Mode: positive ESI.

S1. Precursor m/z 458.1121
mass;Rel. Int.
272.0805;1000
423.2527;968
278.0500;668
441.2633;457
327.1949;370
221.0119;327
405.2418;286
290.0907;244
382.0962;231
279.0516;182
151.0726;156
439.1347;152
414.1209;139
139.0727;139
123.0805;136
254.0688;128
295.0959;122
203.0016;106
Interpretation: Losses from the precursor: C6H12O6 to 278.0500. Small ions: 123.0805 C8H11O+. No formula scored well. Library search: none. RT = 4.0 min

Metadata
Sample origin: Alternaria
Instrument: Q Exactive
Method: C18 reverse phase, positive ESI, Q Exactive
Extract: ethyl acetate
Time: 3 weeks
Material: fungal culture extract
Study: Chemical and Genetic Fungal Diversity
Tags: LCMS, ALTERNARIA
MassIVE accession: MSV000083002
